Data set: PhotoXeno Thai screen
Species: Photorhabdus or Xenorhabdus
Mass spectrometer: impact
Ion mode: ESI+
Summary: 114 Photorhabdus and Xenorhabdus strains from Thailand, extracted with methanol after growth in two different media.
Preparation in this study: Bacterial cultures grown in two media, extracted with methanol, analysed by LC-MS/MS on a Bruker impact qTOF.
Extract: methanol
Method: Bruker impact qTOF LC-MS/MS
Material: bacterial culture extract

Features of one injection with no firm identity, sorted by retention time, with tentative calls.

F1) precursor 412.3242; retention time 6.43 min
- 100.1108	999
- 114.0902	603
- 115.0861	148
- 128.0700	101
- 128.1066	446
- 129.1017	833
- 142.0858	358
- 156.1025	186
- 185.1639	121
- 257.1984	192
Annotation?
Ion formula probably C20H46NO7+. This spectrum alone may not be enough to confirm it. Confidence 0.56.

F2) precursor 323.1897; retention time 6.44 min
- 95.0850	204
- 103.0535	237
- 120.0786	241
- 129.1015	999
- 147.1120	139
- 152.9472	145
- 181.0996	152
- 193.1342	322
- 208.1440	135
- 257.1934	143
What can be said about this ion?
Unknown.

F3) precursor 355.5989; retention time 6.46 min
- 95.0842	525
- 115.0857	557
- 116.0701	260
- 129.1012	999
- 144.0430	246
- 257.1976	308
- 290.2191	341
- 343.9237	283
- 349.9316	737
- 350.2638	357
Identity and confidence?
Fragments with one fitting formula: 116.0701 C5H10NO2+, 115.0857 C5H11N2O+.

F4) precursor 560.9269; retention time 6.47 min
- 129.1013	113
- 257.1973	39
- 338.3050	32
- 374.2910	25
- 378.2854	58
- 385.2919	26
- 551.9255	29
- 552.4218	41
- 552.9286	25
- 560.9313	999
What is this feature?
Unknown.

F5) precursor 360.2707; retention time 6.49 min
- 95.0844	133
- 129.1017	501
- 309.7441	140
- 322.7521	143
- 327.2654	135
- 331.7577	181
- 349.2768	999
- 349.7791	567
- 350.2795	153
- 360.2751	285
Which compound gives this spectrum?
No annotation.

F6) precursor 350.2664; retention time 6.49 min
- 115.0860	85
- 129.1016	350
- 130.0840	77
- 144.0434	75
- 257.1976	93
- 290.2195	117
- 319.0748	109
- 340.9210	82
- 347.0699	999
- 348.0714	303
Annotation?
Fragments with one fitting formula: 115.0860 C5H11N2O+.

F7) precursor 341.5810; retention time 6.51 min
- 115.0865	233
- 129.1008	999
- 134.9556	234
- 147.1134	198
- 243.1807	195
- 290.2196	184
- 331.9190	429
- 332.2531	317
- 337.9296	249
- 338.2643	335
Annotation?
Fragments with one fitting formula: 115.0865 C5H11N2O+.

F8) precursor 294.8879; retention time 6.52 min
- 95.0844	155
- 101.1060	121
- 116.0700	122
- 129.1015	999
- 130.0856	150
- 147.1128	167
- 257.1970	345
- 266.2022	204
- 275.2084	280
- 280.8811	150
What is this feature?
Not annotated.

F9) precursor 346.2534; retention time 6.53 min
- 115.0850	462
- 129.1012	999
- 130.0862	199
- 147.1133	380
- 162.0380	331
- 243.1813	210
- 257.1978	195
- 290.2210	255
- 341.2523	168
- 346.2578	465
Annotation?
Fragments with one fitting formula: 115.0850 C5H11N2O+.

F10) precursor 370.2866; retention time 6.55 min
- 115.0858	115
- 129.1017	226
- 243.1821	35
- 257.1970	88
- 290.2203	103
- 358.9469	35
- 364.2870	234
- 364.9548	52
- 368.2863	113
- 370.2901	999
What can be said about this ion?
Fragments with one fitting formula: 115.0858 C5H11N2O+.

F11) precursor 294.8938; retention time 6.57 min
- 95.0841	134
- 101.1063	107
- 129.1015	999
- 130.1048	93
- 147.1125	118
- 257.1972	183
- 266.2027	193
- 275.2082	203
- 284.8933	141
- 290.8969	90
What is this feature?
Unassigned.

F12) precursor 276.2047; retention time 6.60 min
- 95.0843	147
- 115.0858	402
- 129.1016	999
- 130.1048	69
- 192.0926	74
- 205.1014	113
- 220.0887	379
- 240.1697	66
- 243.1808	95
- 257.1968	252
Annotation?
Fragments with one fitting formula: 115.0858 C5H11N2O+.

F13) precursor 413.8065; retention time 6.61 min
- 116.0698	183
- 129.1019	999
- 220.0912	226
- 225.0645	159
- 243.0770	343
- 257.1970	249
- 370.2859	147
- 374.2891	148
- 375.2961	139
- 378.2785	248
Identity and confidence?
Fragments with one fitting formula: 116.0698 C5H10NO2+.

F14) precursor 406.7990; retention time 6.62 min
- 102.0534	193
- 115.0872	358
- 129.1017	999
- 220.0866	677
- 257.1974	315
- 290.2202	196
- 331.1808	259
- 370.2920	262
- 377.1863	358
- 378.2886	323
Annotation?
Fragments with one fitting formula: 115.0872 C5H11N2O+, 102.0534 C4H8NO2+.

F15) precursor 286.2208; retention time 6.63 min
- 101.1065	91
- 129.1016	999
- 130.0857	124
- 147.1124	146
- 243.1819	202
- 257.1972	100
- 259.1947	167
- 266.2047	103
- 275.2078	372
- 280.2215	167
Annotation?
Fragments with one fitting formula: 101.1065 C5H13N2+.

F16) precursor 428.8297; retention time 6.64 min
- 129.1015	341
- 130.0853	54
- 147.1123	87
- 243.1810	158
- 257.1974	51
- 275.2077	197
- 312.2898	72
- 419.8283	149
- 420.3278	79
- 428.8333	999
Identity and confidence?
Unassigned.

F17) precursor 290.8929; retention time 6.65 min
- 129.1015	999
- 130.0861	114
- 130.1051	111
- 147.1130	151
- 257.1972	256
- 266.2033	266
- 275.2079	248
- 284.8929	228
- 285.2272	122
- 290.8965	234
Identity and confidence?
No annotation.

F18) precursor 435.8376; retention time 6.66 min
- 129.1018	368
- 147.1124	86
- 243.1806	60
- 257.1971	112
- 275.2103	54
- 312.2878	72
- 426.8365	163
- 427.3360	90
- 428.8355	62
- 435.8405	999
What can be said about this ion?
No confident match or formula.

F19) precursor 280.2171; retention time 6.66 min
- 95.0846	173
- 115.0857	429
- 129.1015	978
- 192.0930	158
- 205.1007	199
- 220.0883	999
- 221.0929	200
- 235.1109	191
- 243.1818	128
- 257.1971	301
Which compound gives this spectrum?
No confident match or formula.

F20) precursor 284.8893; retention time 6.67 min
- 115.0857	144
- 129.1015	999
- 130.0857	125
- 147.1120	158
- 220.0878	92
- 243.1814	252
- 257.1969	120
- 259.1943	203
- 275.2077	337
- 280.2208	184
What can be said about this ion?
No confident match or formula.

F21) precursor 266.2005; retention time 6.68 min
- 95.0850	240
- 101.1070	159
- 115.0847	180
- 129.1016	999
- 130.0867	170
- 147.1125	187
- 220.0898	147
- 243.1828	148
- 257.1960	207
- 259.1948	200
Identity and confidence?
Fragments with one fitting formula: 101.1070 C5H13N2+.

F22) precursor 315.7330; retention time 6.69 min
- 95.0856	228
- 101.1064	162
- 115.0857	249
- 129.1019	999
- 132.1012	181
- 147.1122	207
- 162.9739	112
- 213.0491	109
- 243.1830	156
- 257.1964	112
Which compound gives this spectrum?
Fragments with one fitting formula: 115.0857 C5H11N2O+, 101.1064 C5H13N2+, 95.0856 C7H11+.

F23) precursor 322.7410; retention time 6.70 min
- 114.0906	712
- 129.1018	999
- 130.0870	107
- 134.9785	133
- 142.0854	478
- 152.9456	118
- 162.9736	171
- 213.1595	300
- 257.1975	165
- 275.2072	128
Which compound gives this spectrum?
Not annotated.

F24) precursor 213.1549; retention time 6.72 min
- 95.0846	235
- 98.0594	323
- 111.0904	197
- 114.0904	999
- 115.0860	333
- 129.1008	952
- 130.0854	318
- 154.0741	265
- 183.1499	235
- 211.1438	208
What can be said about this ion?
Not annotated.

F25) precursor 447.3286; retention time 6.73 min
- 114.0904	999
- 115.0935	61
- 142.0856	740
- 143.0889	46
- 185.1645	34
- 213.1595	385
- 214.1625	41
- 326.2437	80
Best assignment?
Ion C25H43N4O3+, likely [M+H]+ of C25H42N4O3; structure open. This scan alone may not settle the call. Confidence 0.82.
Ranked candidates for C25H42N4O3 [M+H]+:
0.36 CNC(C(=O)NC(C(=O)N(C)C(C(=O)NCCc1ccccc1)C(C)C)C(C)C)C(C)C
0.04 CC(C)C(N)C(=O)N(C)C(C(=O)N(C)C(C(=O)NCCc1ccccc1)C(C)C)C(C)C (in silico)
0.60 other

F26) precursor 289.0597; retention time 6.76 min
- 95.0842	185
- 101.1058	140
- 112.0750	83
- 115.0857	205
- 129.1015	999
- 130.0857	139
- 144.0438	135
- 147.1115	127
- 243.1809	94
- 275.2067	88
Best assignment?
Fragments with one fitting formula: 115.0857 C5H11N2O+.

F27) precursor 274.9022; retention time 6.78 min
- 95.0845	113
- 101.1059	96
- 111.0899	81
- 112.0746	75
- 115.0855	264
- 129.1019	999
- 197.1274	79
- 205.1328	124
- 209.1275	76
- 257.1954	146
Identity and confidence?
Not annotated.

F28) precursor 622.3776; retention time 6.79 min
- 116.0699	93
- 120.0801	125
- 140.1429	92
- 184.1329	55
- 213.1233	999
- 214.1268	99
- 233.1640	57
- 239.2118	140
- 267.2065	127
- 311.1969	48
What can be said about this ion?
Fragments: 239.2118 C14H27N2O+, 213.1233 C10H17N2O3+, 120.0801 C8H10N+. Ion formula probably C31H52N5O8+. Confidence 0.51.

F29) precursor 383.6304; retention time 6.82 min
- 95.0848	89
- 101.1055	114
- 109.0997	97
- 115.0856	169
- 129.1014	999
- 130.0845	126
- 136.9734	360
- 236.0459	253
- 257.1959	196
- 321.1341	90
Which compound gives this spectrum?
Fragments with one fitting formula: 115.0856 C5H11N2O+, 101.1055 C5H13N2+.

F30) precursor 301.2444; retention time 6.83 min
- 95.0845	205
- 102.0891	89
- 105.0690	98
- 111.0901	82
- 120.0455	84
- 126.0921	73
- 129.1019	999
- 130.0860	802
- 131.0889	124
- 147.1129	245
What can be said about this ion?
[M+H]+ of C16H32N2O3; best candidate, uncertain: Lys-C10:0, CCCCCCCCCC(=O)NC(CCCCN)C(=O)O. This scan alone may not settle the call. Confidence 0.54.
Ranked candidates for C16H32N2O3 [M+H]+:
0.54 Lys-C10:0, CCCCCCCCCC(=O)NC(CCCCN)C(=O)O
0.46 other
